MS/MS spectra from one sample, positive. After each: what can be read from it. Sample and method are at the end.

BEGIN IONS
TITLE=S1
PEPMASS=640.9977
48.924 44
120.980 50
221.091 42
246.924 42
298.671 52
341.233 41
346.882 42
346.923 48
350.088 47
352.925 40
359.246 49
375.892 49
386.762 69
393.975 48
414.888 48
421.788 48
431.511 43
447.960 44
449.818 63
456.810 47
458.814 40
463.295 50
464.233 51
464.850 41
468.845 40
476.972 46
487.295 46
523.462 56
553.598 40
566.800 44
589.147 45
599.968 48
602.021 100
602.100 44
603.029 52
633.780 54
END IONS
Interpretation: Likely inorganic or metal-containing ion. Confidence 0.65. Observed at 0.7 min.

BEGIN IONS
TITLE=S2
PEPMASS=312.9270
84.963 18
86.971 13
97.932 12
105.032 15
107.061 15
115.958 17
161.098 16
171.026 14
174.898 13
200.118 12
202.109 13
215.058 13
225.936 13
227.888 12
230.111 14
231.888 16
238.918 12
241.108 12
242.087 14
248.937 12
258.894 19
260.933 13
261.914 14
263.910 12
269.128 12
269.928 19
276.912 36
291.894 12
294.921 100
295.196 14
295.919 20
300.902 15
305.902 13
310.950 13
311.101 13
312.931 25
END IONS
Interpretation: Likely inorganic or metal-containing ion. Confidence 0.65. Observed at 1.9 min.

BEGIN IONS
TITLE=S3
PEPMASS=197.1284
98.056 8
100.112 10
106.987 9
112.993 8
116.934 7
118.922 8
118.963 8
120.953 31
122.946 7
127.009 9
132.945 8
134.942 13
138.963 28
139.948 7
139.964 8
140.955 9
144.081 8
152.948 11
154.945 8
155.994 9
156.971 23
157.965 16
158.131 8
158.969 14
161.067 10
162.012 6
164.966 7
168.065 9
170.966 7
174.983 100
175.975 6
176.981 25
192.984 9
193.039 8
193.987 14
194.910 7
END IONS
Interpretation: Small ions: 100.112 C6H14N+. Observed at 2.3 min.

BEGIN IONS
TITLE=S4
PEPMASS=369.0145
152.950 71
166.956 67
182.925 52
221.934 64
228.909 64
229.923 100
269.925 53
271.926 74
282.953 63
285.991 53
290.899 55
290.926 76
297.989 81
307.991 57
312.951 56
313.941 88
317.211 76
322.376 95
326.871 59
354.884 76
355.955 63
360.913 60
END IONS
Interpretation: Likely inorganic or metal-containing ion. Confidence 0.65. Observed at 2.8 min.

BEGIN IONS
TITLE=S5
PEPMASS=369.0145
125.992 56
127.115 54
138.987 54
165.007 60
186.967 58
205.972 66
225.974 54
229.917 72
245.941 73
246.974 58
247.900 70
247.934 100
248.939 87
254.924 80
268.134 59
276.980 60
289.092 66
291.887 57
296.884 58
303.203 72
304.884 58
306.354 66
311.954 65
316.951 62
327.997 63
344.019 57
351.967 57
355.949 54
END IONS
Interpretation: Likely inorganic or metal-containing ion. Confidence 0.65. Observed at 3.9 min.

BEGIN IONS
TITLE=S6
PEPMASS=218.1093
92.909 6
93.087 9
97.035 10
116.056 8
134.073 8 C7H8N3+ (C5H5F lost)
134.939 8
136.926 7
138.154 11
139.018 9
142.065 6 C10H8N+ (C2H5FN2 lost)
153.002 6
160.032 8
160.072 8
160.989 6
163.029 14
168.042 10
168.994 12
174.055 9
176.931 7
188.132 6
189.062 10
191.094 10
192.087 8
196.914 7
197.042 7
200.040 12
201.064 7
201.945 12
202.078 71 C11H9FN3+ (CH4 lost)
203.085 100 C11H10FN3+•
204.084 9
215.088 20
216.092 18
218.108 50 C12H13FN3+ (precursor)
END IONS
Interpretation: Tentative composition C12H13FN3+. Confidence 0.52. Observed at 4.5 min.

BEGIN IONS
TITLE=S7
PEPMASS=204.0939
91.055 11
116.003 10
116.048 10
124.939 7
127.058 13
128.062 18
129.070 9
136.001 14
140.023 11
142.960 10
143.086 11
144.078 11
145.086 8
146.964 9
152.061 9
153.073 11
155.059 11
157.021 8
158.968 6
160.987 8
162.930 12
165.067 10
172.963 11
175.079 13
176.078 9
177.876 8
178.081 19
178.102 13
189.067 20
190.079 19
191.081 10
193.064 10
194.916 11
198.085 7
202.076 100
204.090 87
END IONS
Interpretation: Not annotated. Observed at 4.6 min.

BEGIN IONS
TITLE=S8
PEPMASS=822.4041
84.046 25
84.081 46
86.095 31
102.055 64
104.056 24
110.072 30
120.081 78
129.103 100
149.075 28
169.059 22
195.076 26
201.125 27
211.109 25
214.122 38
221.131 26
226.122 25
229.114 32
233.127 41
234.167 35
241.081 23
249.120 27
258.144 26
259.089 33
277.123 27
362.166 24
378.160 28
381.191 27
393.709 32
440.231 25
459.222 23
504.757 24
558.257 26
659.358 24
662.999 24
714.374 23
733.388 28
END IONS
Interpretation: Small ions: 129.103 C6H13N2O+, 120.081 C8H10N+, 110.072 C5H8N3+, 102.055 C4H8NO2+, 84.081 C5H10N+. Observed at 5.1 min.

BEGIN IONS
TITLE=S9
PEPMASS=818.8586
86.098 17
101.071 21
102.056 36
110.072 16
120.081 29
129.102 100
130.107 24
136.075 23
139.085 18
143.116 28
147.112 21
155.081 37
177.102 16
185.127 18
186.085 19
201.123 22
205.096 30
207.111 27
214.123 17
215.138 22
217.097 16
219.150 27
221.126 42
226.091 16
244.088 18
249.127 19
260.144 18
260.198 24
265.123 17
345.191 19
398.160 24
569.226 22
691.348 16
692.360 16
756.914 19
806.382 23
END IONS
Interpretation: Small ions: 120.081 C8H10N+, 101.071 C4H9N2O+. Observed at 5.3 min.

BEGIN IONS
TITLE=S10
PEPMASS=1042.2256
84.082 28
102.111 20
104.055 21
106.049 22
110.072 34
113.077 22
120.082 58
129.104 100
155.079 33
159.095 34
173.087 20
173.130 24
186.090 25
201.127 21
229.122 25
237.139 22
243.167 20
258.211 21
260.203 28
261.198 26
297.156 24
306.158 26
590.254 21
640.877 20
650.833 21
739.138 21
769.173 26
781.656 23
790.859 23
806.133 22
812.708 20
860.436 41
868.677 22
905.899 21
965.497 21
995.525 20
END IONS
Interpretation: Small ions: 120.082 C8H10N+, 110.072 C5H8N3+, 84.082 C5H10N+. Observed at 5.6 min.

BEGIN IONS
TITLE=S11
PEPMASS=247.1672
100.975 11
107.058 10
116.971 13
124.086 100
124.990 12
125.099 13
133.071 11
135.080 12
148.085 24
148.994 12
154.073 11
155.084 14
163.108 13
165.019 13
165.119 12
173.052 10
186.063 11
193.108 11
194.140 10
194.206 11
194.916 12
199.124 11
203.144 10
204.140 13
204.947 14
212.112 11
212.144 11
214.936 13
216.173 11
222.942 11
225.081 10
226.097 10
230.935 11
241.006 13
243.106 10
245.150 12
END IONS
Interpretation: Tentative composition C12H19N6+. This spectrum alone may not be enough to confirm it. Some main peaks are unassigned, so the spectrum may be mixed. Observed at 6.8 min.

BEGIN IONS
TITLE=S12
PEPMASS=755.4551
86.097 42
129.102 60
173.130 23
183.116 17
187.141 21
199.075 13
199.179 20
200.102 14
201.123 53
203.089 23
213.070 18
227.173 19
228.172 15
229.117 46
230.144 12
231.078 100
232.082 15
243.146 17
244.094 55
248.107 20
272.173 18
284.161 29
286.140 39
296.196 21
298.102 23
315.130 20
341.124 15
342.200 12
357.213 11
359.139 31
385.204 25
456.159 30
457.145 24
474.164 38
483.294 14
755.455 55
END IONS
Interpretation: Small ions: 86.097 C5H12N+. Observed at 7.6 min.

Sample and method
MS platform: maXis
Study design: Fecal metabolomics of young male mice given human milk oligosaccharides or related oligosaccharides (2FL, 3SL, 6SL, GOS, pooled HMO) in drinking water. Feces were sampled before, during and after treatment to follow the metabolic effect over time.
Run details: method: C18 reverse phase, positive ESI LC-MS/MS; run type: blank
